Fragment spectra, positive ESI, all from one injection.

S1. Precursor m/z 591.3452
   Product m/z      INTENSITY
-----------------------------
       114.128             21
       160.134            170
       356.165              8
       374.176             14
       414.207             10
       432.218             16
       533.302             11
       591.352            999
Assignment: Low-mass fragments fit 160.134 C8H18NO2+, 114.128 C7H16N+. It comes off at 9.6 min.

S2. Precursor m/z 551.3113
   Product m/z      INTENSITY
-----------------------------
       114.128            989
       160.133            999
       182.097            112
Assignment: Low-mass fragments fit 160.133 C8H18NO2+, 114.128 C7H16N+. It comes off at 9.7 min.

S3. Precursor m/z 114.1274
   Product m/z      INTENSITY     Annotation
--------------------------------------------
        41.038            631 C3H5+ (loss of C4H11N)
        42.033            682 C2H4N+ (loss of C5H12)
        43.040             59
        43.054            301 C3H7+ (loss of C4H9N)
        44.013             49
        44.049            491 C2H6N+ (loss of C5H10)
        56.049            999 C3H6N+ (loss of C4H10)
        57.056            416
        58.065            181 C3H8N+ (loss of C4H8)
        84.081            128 C5H10N+ (loss of C2H6)
Assignment: The ion is C7H16N+. This scan alone may not settle the call. It comes off at 9.7 min.
Structure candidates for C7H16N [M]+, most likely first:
ethenyl-dimethyl-propylazanium, C=C[N+](C)(C)CCC 0.26
1,2-dimethyl-1-propylaziridin-1-ium, CCC[N+]1(C)CC1C 0.07
other 0.67

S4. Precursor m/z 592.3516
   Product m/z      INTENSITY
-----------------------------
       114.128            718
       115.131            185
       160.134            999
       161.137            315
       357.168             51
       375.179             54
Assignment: Low-mass fragments fit 160.134 C8H18NO2+, 114.128 C7H16N+. It comes off at 9.7 min.

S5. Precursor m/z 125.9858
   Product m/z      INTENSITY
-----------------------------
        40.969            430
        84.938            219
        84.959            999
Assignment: Likely inorganic or metal-containing ion. It comes off at 9.8 min.

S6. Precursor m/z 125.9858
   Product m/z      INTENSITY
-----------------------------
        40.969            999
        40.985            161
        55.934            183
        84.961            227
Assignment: Likely inorganic or metal-containing ion. It comes off at 9.8 min.

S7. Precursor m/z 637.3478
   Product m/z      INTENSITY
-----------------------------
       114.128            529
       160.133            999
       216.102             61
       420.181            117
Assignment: Low-mass fragments fit 160.133 C8H18NO2+, 114.128 C7H16N+. It comes off at 9.8 min.

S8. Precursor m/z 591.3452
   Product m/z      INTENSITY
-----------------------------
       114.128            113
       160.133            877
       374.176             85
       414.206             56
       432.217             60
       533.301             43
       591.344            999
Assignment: Low-mass fragments fit 160.133 C8H18NO2+, 114.128 C7H16N+. It comes off at 9.9 min.

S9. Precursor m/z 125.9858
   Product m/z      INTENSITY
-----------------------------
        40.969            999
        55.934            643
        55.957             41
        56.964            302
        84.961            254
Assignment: Likely inorganic or metal-containing ion. It comes off at 9.9 min.

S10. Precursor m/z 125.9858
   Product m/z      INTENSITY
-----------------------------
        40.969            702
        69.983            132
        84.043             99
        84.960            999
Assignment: Likely inorganic or metal-containing ion. It comes off at 9.9 min.

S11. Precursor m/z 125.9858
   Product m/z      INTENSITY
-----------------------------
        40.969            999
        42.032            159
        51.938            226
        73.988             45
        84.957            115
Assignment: Likely inorganic or metal-containing ion. It comes off at 9.9 min.

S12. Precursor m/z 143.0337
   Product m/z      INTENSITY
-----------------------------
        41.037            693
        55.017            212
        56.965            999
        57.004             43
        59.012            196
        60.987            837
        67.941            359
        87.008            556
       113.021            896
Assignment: Ion formula probably C6H7O4+. Much of the strong signal is not assigned to this ion. It comes off at 9.9 min.

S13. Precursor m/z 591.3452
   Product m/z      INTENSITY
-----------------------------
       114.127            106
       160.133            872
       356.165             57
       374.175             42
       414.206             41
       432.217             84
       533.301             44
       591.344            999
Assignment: Low-mass fragments fit 160.133 C8H18NO2+, 114.127 C7H16N+. It comes off at 9.9 min.

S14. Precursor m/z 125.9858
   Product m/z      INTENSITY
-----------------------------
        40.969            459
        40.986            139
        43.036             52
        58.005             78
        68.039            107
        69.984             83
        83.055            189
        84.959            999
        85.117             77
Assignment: Reads as calcium adduct ion (CaC3H4NO2+). It comes off at 9.9 min.

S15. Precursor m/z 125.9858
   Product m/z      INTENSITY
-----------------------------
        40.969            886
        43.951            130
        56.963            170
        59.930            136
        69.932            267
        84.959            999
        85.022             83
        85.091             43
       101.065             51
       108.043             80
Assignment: Likely inorganic or metal-containing ion. It comes off at 9.9 min.

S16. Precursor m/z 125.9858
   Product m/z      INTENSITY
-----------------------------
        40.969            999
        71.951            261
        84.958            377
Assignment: Likely inorganic or metal-containing ion. It comes off at 9.9 min.

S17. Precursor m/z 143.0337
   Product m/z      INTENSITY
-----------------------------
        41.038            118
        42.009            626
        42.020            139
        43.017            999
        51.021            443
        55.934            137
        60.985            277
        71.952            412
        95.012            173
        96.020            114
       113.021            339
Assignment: Likely formula C6H6O4 ([M+H]+, ion C6H7O4+). It comes off at 10.0 min.

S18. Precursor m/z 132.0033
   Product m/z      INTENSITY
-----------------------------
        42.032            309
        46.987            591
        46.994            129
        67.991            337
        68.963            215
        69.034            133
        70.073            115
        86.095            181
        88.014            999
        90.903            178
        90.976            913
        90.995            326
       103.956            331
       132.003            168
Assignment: Likely inorganic or metal-containing ion. This scan alone may not settle the call. It comes off at 10.0 min.

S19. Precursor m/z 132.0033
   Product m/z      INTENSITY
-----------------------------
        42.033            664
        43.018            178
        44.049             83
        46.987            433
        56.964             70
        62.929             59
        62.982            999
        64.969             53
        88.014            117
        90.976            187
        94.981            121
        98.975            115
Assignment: Likely inorganic or metal-containing ion. It comes off at 10.0 min.

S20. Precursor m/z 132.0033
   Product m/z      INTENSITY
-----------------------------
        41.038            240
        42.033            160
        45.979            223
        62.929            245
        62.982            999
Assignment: Likely inorganic or metal-containing ion. It comes off at 10.0 min.

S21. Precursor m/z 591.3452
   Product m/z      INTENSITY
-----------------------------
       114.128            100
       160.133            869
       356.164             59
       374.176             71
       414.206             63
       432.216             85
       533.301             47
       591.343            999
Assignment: Low-mass fragments fit 160.133 C8H18NO2+, 114.128 C7H16N+. It comes off at 10.0 min.

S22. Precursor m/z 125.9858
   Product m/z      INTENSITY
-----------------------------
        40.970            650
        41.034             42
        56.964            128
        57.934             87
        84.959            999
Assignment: Likely inorganic or metal-containing ion. It comes off at 10.0 min.

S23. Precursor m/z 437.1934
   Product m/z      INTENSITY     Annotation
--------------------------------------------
        96.923             50
       183.102            215    C10H15O3+
       209.095            320
       209.155             21
       222.101             41  C14H15NaO+•
       303.122            404    C17H19O5+
       303.181             22
       304.262             78
       337.204             36
       437.193            999    precursor
Assignment: Ion formula probably C24H30NaO6+. This scan alone may not settle the call. It comes off at 10.0 min.
Structure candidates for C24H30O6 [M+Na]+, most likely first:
Eplerenone, COC(=O)C1CC2=CC(=O)CCC2(C)C23OC2CC2(C)C(CCC24CCC(=O)O4)C13 0.14
other 0.86

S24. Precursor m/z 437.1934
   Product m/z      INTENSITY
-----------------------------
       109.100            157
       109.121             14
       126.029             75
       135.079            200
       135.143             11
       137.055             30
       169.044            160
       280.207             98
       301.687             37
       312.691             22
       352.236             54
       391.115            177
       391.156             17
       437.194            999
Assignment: Ion formula probably C24H30NaO6+. This scan alone may not settle the call. It comes off at 10.0 min.

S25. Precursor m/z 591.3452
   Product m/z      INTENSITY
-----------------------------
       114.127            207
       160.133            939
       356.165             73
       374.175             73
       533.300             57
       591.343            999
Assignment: Low-mass fragments fit 160.133 C8H18NO2+, 114.127 C7H16N+. It comes off at 10.1 min.

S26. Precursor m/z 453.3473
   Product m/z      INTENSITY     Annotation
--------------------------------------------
        81.070             82        C6H9+
        95.086            119       C7H11+
       109.101             52       C8H13+
       123.117             54       C9H15+
       137.132             54      C10H17+
       175.123            999    C11H15N2+
       279.232            133    C18H31O2+
Assignment: Ion formula probably C29H45N2O2+. It comes off at 10.1 min.

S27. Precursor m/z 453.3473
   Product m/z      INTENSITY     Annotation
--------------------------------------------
        55.054             47        C4H7+
        67.054            433        C5H7+
        69.070             59        C5H9+
        79.054             54        C6H7+
        81.070            415        C6H9+
        93.070             78        C7H9+
        95.085            419       C7H11+
       109.101            127       C8H13+
       135.116             56      C10H15+
       175.123            999    C11H15N2+
Assignment: Ion formula probably C29H45N2O2+. This scan alone may not settle the call. It comes off at 10.1 min.

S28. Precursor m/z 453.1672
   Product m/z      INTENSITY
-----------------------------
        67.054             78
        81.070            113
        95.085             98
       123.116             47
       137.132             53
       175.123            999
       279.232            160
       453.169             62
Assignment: Low-mass fragments fit 137.132 C10H17+, 95.085 C7H11+, 81.070 C6H9+, 67.054 C5H7+. It comes off at 10.2 min.

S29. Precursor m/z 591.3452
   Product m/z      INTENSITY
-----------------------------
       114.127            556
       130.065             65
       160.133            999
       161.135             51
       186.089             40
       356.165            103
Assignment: Low-mass fragments fit 160.133 C8H18NO2+, 130.065 C9H8N+, 114.127 C7H16N+. Formula candidates: C32H51N2O6S+ 0.20. It comes off at 10.2 min.

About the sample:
Organism: Aspergillus section Flavi
MS platform: Agilent Quadrupole Time-of-Flight LC/MS
Study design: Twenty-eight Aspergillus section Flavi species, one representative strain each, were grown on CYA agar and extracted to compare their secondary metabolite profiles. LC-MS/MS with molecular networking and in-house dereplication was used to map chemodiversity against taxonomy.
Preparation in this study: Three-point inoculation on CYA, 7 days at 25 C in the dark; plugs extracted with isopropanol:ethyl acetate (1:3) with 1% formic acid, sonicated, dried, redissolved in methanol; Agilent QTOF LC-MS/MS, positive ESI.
Time: 7 days
Medium: Czapek yeast agar (CYA)
Material: agar culture plugs
Extract: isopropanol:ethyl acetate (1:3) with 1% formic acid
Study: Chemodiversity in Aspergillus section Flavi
